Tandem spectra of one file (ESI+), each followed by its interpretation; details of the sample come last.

Scan(spectrum="S1", precursorMz=568.4563, peaks={568.4600: (0.18, "C33H62NO6+ (precursor)"), 550.3496: 0.04, 549.3497: 0.06, 548.3392: 0.15, 394.3636: 0.05, 369.3551: 0.23, 368.3533: (0.67, "C23H46NO2+"), 312.2983: 0.05, 311.2969: 0.20, 219.1570: 0.14, 218.1540: (1.00, "C14H20NO+"), 216.1385: (0.04, "C14H18NO+"), 209.0787: 0.06, 201.1242: 0.04, 193.0840: 0.04, 191.1629: 0.07, 190.1583: (0.41, "C13H20N+"), 170.1539: (0.27, "C10H20NO+"), 162.0916: (0.11, "C10H12NO+"), 159.1174: (0.05, "C12H15+"), 137.0968: (0.04, "C9H13O+"), 137.0566: 0.05, 131.0840: 0.04, 124.0760: (0.10, "C7H10NO+"), 123.1158: (0.11, "C9H15+"), 123.0419: 0.09, 102.0909: (0.06, "C5H12NO+"), 96.0810: (0.05, "C6H10N+")})
Result: Ion C33H62NO6+, likely [M+H]+ of C33H61NO6; structure open. This scan alone may not settle the call. (p = 0.78). Eluted at 5.7 min.
Candidates for C33H61NO6 [M+H]+, with the chance of each: 15% CCCCCCCCCCCCCCCCCC(=O)OCCN1C(C)(C)CC(OC(=O)CCC(=O)O)CC1(C)C (in silico); 85% none of these

Scan(spectrum="S2", precursorMz=690.4307, peaks={690.4291: 1.00, 688.4233: 0.03, 687.3853: 0.02, 563.3353: 0.03, 476.3019: 0.04, 474.2841: (0.02, "C27H40NO6+"), 385.1836: 0.02, 376.2480: (0.02, "C22H34NO4+"), 372.1880: 0.02, 371.1848: (0.09, "C22H27O5+"), 358.2318: 0.02, 353.1638: (0.02, "C24H21N2O+"), 350.1991: 0.02, 341.2057: (0.03, "C17H29N2O5+"), 329.1566: (0.02, "C14H26NaO7+"), 307.1470: 0.02, 295.1564: (0.03, "C19H21NO2+•"), 267.1203: (0.02, "C12H20NaO5+"), 255.1237: 0.02, 253.1447: (0.02, "C17H19NO+•"), 237.1092: (0.02, "C11H18NaO4+"), 218.1534: (0.04, "C14H20NO+"), 197.0783: (0.02, "C8H14NaO4+"), 190.1600: 0.04, 181.0832: (0.04, "C8H14NaO3+"), 137.0559: (0.02, "C3H9N2O4+"), 123.0408: 0.03, 121.0989: 0.02})
Result: Best ion formula, uncertain: C35H61N3NaO9+. Likely class: Peptidomimetics. (p = 0.58). Eluted at 5.9 min.
Candidates for C35H61N3O9 [M+Na]+, with the chance of each: 14% Enniatin A1, CCC(C)C1C(=O)OC(C(C)C)C(=O)N(C)C(C(C)CC)C(=O)OC(C(C)C)C(=O)N(C)C(C(C)C)C(=O)OC(C(C)C)C(=O)N1C; 5% Enniatin I, CCC(C)C1OC(=O)C(C(C)C)N(C)C(=O)C(C(C)C)OC(=O)C(C(C)C)N(C)C(=O)C(C(C)CC)OC(=O)C(C(C)C)N(C)C1=O; 5% Enniatin G, CC(C)CC1C(=O)OC(C(C)C)C(=O)N(C)C(C(C)C)C(=O)OC(C(C)C)C(=O)N(C)C(CC(C)C)C(=O)OC(C(C)C)C(=O)N1C; 76% none of these

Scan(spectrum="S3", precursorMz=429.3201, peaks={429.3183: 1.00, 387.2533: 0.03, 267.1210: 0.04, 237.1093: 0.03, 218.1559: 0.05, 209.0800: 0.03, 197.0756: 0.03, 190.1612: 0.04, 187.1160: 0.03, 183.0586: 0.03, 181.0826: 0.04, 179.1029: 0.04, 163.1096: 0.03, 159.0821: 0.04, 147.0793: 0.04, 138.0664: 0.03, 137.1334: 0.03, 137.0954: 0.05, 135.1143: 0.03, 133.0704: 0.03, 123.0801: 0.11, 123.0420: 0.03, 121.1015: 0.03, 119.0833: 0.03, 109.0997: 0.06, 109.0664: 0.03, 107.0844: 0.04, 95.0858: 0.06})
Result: Fragments with one fitting formula: 123.0801 C8H11O+, 121.1015 C9H13+, 95.0858 C7H11+. Eluted at 5.6 min.

Scan(spectrum="S4", precursorMz=639.4085, peaks={639.4062: (1.00, "C33H60NaO10+ (precursor)"), 381.1891: (0.09, "C18H30NaO7+"), 351.1827: 0.04, 341.1569: (0.08, "C15H26NaO7+"), 337.1637: (0.07, "C18H25O6+"), 335.2286: 0.05, 325.1611: (0.07, "C15H26NaO6+"), 323.1478: (0.05, "C17H23O6+"), 267.1225: (0.05, "C14H19O5+"), 253.1440: (0.05, "C14H21O4+"), 251.1242: (0.07, "C12H20NaO4+"), 235.1287: 0.04, 223.0940: (0.06, "C10H16NaO4+"), 209.0791: (0.07, "C9H14NaO4+"), 207.0999: 0.04, 197.0790: (0.06, "C8H14NaO4+"), 195.0975: 0.05, 193.0835: (0.05, "C9H14NaO3+"), 191.1059: (0.04, "C12H15O2+"), 183.0629: (0.04, "C7H12NaO4+"), 181.0854: (0.06, "C10H13O3+"), 177.0867: 0.04, 165.0902: (0.04, "C10H13O2+"), 163.0741: 0.05, 137.0574: (0.11, "C6H10NaO2+"), 123.0807: (0.05, "C8H11O+"), 123.0409: 0.06, 115.0740: 0.05})
Result: Best ion formula, uncertain: C33H60NaO10+. (p = 0.68). Eluted at 5.4 min.
Candidates for C33H60O10 [M+Na]+, with the chance of each: 10% Nonoxynol-9, CCCCCCCCCc1ccc(OCCOCCOCCOCCOCCOCCOCCOCCOCCO)cc1; 90% none of these

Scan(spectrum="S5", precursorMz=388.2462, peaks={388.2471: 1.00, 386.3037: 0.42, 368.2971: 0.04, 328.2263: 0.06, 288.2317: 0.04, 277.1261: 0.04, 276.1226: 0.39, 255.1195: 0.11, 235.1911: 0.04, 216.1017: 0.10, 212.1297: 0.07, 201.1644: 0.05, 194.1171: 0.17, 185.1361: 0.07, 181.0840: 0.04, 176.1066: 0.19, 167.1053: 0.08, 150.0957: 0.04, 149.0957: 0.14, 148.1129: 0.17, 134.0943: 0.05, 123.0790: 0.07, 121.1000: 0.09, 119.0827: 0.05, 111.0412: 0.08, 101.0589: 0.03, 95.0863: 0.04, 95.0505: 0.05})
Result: Composition C21H35NNaO4+; not identified further. Another ion of the same compound would help confirm this. Eluted at 5.8 min.

Scan(spectrum="S6", precursorMz=414.2644, peaks={414.2644: (0.34, "C25H36NO4+ (precursor)"), 396.2551: 0.19, 346.2021: (0.15, "C20H28NO4+"), 215.1798: (0.57, "C16H23+"), 200.0926: 0.17, 196.0968: (0.50, "C10H14NO3+"), 189.0593: 0.12, 188.0555: 1.00, 177.1646: 0.12, 175.1480: (0.12, "C13H19+"), 173.1327: (0.16, "C13H17+"), 170.0448: (0.76, "C7H8NO4+"), 161.1321: (0.15, "C12H17+"), 159.1166: (0.27, "C12H15+"), 156.0654: (0.19, "C7H10NO3+"), 152.0342: (0.15, "C7H6NO3+"), 147.1165: (0.15, "C11H15+"), 145.1005: (0.16, "C11H13+"), 144.0650: (0.24, "C6H10NO3+"), 140.0337: (0.58, "C6H6NO3+"), 135.1168: (0.11, "C10H15+"), 133.1021: 0.10, 126.0546: (0.11, "C6H8NO2+"), 121.1022: 0.18, 119.0850: (0.20, "C9H11+"), 107.0851: (0.11, "C8H11+"), 105.0695: (0.12, "C8H9+"), 93.0704: (0.16, "C7H9+")})
Result: Ion C25H36NO4+, likely [M+H]+ of C25H35NO4; structure open. (p = 0.99). Eluted at 5.9 min.
Candidates for C25H35NO4 [M+H]+, with the chance of each: 48% Phomasetin, CC=CC=CC1C(C)=CC2CC(C)CCC2C1(C)C(O)=C1C(=O)C(CO)N(C)C1=O; 16% Coniosetin, CC=CC=CC1C(C)=CC2CC(C)CCC2C1(C)C(O)=C1C(=O)C(C(C)O)N=C1O; 36% none of these

Scan(spectrum="S7", precursorMz=540.4264, peaks={540.4261: (0.24, "C31H58NO6+ (precursor)"), 366.3370: (0.05, "C23H44NO2+"), 341.3248: 0.25, 340.3213: (1.00, "C21H42NO2+"), 284.2672: 0.06, 283.2633: (0.37, "C18H35O2+"), 123.1166: (0.19, "C9H15+"), 102.0913: (0.12, "C5H12NO+")})
Result: Ion C31H58NO6+, likely [M+H]+ of C31H57NO6; structure open. Likely class: Fatty Acyls. (p = 0.81). Eluted at 5.3 min.
Candidates for C31H57NO6 [M+H]+, with the chance of each: 23% CCCCCCCCCCCCCCCC(=O)OCCN1C(C)(C)CC(OC(=O)CCC(=O)O)CC1(C)C (in silico); 77% none of these

Scan(spectrum="S8", precursorMz=473.3446, peaks={473.3449: (1.00, "C24H50NaO7+ (precursor)"), 370.3600: 0.06, 267.1174: 0.04, 255.1220: 0.05, 253.1406: 0.03, 225.0754: 0.03, 223.0972: 0.04, 209.0789: 0.08, 207.0980: 0.05, 207.0632: 0.05, 205.0797: 0.03, 193.0888: 0.05, 181.0785: 0.04, 179.1034: 0.03, 179.0677: 0.08, 177.0907: (0.03, "C11H13O2+"), 161.0592: 0.04, 159.1128: 0.04, 157.1010: (0.04, "C12H13+"), 147.0800: (0.03, "C10H11O+"), 137.0575: 0.05, 125.0218: 0.03, 123.0809: (0.05, "C8H11O+"), 123.0421: 0.04, 113.0592: (0.04, "C6H9O2+"), 109.0633: 0.04, 101.0603: (0.04, "C5H9O2+"), 97.0641: (0.03, "C6H9O+")})
Result: Best ion formula, uncertain: C24H50NaO7+. Another ion of the same compound would help confirm this. (p = 0.74). Eluted at 5.6 min.

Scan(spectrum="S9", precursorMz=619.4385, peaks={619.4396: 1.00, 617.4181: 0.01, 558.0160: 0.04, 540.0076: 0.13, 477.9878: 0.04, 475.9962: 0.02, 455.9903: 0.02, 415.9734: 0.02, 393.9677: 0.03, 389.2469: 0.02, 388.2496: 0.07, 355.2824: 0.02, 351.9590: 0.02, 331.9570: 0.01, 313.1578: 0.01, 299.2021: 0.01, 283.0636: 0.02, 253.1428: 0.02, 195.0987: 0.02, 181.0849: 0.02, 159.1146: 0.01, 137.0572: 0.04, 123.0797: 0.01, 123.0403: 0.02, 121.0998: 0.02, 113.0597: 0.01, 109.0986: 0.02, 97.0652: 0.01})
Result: Fragments with one fitting formula: 113.0597 C6H9O2+, 97.0652 C6H9O+. Eluted at 5.7 min.

Scan(spectrum="S10", precursorMz=468.4413, peaks={468.4414: (0.52, "C29H58NO3+ (precursor)"), 369.3557: 0.25, 368.3527: (1.00, "C23H46NO2+"), 328.3224: 0.12, 312.2972: 0.15, 311.2943: (0.65, "C20H39O2+"), 123.1169: (0.04, "C9H15+"), 102.0917: (0.13, "C5H12NO+"), 85.0651: (0.05, "C5H9O+")})
Result: [M+H]+ of C29H57NO3; a weak lead is CCCCCCCCCCCCCCCCCC(=O)OCCN1C(C)(C)CC(O)CC1(C)C or something close to it. Likely class: Fatty Acyls. (p = 0.63). Eluted at 5.5 min.
Candidates for C29H57NO3 [M+H]+, with the chance of each: 63% CCCCCCCCCCCCCCCCCC(=O)OCCN1C(C)(C)CC(O)CC1(C)C; 37% none of these

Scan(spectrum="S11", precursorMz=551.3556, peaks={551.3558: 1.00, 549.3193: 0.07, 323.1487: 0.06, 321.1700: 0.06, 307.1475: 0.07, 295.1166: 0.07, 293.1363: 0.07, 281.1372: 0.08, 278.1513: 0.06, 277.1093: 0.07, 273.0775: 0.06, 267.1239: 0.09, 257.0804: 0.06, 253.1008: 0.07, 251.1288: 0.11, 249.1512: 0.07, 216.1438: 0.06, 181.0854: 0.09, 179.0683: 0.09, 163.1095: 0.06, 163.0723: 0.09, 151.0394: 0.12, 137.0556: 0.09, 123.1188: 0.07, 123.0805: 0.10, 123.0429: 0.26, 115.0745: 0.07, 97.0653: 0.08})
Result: Fragments with one fitting formula: 123.0805 C8H11O+, 97.0653 C6H9O+. Eluted at 5.5 min.

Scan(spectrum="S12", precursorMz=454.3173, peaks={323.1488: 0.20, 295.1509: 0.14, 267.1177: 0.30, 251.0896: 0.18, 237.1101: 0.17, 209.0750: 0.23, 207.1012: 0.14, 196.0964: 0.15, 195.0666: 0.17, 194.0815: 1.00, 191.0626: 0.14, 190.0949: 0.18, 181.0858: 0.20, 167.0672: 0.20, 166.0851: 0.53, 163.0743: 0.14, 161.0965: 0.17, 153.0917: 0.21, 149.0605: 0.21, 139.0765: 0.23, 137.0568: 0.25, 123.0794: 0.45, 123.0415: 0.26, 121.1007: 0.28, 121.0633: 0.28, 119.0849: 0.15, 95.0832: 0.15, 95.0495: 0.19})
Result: Best ion formula, uncertain: C25H44NO6+. Eluted at 5.5 min.

Scan(spectrum="S13", precursorMz=454.3174, peaks={251.1111: 0.16, 250.1074: 1.00, 248.0915: (0.12, "C13H14NO4+"), 240.1242: 0.06, 224.0926: 0.05, 223.1132: 0.05, 222.1121: (0.34, "C12H16NO3+"), 206.0813: (0.16, "C11H12NO3+"), 205.1044: 0.05, 204.1019: (0.22, "C12H14NO2+"), 194.1167: (0.07, "C11H16NO2+"), 179.1243: 0.05, 178.1227: (0.42, "C11H16NO+"), 177.1101: 0.05, 177.0935: 0.05, 176.1062: (0.38, "C11H14NO+"), 167.1063: (0.06, "C10H15O2+"), 161.0610: 0.04, 151.1107: (0.13, "C10H15O+"), 150.0994: 0.08, 149.0962: (0.46, "C10H13O+"), 148.1115: (0.05, "C10H14N+"), 136.0757: (0.23, "C8H10NO+"), 107.0488: (0.05, "C7H7O+")})
Result: Best ion formula, uncertain: C25H44NO6+. Another ion of the same compound would help confirm this. (p = 0.65). Eluted at 5.9 min.

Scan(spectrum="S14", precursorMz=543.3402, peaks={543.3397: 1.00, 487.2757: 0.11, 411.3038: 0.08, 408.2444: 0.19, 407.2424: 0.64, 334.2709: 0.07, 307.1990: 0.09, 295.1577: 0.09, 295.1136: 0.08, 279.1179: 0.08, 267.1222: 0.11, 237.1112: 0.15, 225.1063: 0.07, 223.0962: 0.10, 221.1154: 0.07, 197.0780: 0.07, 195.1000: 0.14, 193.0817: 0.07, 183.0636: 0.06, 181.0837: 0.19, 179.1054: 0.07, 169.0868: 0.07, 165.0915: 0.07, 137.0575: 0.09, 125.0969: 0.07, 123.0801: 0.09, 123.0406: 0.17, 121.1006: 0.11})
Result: Mass differences fit C4H8 to 487.2757. Fragments with one fitting formula: 123.0801 C8H11O+, 121.1006 C9H13+. Eluted at 5.8 min.

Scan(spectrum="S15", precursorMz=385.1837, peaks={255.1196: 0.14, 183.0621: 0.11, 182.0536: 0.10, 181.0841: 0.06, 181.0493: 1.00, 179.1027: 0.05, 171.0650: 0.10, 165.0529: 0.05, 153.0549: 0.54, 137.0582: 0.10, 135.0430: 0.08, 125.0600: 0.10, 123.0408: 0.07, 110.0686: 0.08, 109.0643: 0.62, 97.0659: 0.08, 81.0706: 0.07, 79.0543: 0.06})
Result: Fragments with one fitting formula: 171.0650 C8H11O4+, 153.0549 C8H9O3+, 125.0600 C7H9O2+, 79.0543 C6H7+. Eluted at 5.9 min.

Scan(spectrum="S16", precursorMz=803.4655, peaks={803.4672: (0.54, "C39H63N8O10+ (precursor)"), 801.4246: 0.05, 652.3712: (0.12, "C35H50N5O7+"), 525.3203: (0.07, "C32H45O6+"), 524.3072: (0.21, "C25H42N5O7+"), 425.2115: 0.05, 411.2280: 0.06, 396.2668: 0.05, 395.2651: 0.26, 393.2072: 0.06, 367.2674: (0.05, "C18H39O7+"), 329.1563: 0.05, 328.1815: 0.07, 311.1470: 0.09, 283.1842: 0.12, 282.1821: (1.00, "C16H26O4+•"), 262.1579: (0.05, "C19H20N+"), 255.1230: 0.08, 237.1114: (0.08, "C13H17O4+"), 223.0908: 0.05, 199.1470: (0.07, "C15H19+"), 197.1280: (0.26, "C10H17N2O2+"), 197.0780: (0.07, "C6H9N6O2+"), 195.0970: (0.08, "C6H15N2O5+"), 169.1341: (0.17, "C9H17N2O+"), 137.0588: (0.10, "C8H9O2+"), 123.0793: 0.07, 123.0412: 0.09})
Result: Ion C39H63N8O10+, likely [M+H]+ of C39H62N8O10; structure open. This scan alone may not settle the call. (p = 0.71). Eluted at 5.3 min.

Scan(spectrum="S17", precursorMz=509.2531, peaks={507.2956: 0.16, 324.2036: 0.10, 323.2019: 0.37, 317.1050: 0.27, 299.0914: (0.26, "C17H15O5+"), 293.1355: 0.14, 275.0903: (0.14, "C15H15O5+"), 267.1235: 0.16, 239.1284: (0.10, "C13H19O4+"), 223.0945: 0.10, 209.0780: 0.21, 195.1040: 0.13, 194.1628: 0.10, 193.1591: (0.51, "C13H21O+"), 181.0827: 0.12, 175.1480: (0.26, "C13H19+"), 151.0741: 0.12, 147.1185: 0.13, 137.0945: 0.18, 133.0997: 0.21, 123.0791: 0.21, 119.0835: 0.18, 111.0804: (0.13, "C7H11O+"), 110.0693: 0.15, 109.0643: (1.00, "C7H9O+"), 97.1008: (0.18, "C7H13+"), 97.0641: (0.44, "C6H9O+"), 93.0693: (0.17, "C7H9+")})
Result: [M+H]+ of C30H36O7; best candidate, uncertain: Phenylpyropene B, CC(=O)OCC1(C)C(OC(C)=O)CCC2(C)C3Cc4c(cc(-c5ccccc5)oc4=O)OC3(C)CCC12. This scan alone may not settle the call. (p = 0.67). Eluted at 5.3 min.
Candidates for C30H36O7 [M+H]+, with the chance of each: 67% Phenylpyropene B, CC(=O)OCC1(C)C(OC(C)=O)CCC2(C)C3Cc4c(cc(-c5ccccc5)oc4=O)OC3(C)CCC12; 33% none of these

Scan(spectrum="S18", precursorMz=802.4816, peaks={802.4824: (0.74, "C39H64N9O9+ (precursor)"), 785.4619: 0.05, 652.3824: 0.04, 651.3811: (0.13, "C30H51N8O8+"), 524.3238: 0.06, 523.3250: 0.18, 412.2907: 0.05, 410.2367: 0.04, 408.2256: (0.16, "C20H26N9O+"), 396.2690: 0.06, 395.2669: (0.27, "C21H31N8+"), 393.2158: (0.05, "C24H29N2O3+"), 391.1992: (0.12, "C20H23N8O+"), 390.2150: (0.12, "C20H24N9+"), 373.1887: (0.08, "C20H21N8+"), 367.2694: 0.08, 327.2040: (0.04, "C16H23N8+"), 283.1855: 0.15, 282.1813: (1.00, "C14H24N3O3+"), 280.1661: 0.04, 263.1410: 0.05, 262.1554: (0.04, "C14H20N3O2+"), 257.1248: 0.06, 242.1512: 0.04, 197.1286: (0.28, "C10H17N2O2+"), 169.1335: (0.14, "C9H17N2O+"), 152.1067: (0.06, "C9H14NO+"), 123.0403: 0.04})
Result: Best ion formula, uncertain: C39H64N9O9+. (p = 0.50). Eluted at 5.1 min.

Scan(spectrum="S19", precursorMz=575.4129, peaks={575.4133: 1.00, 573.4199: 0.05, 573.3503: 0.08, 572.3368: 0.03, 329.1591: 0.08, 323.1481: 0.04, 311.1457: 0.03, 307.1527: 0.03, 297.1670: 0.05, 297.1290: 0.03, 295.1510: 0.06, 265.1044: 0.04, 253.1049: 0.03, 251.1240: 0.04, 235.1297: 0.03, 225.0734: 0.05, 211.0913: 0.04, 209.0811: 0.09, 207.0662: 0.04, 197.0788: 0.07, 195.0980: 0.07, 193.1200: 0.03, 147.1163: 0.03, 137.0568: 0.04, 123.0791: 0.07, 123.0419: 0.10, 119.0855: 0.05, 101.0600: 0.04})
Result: Fragments with one fitting formula: 147.1163 C11H15+, 119.0855 C9H11+, 101.0600 C5H9O2+. Eluted at 5.8 min.

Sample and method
Organism or sample type: Ochroconis constricta
MS platform: impact HD
Preparation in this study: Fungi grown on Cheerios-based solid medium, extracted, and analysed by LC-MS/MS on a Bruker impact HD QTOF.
Medium: Cheerios-based medium
Material: fungal culture extract
Dataset: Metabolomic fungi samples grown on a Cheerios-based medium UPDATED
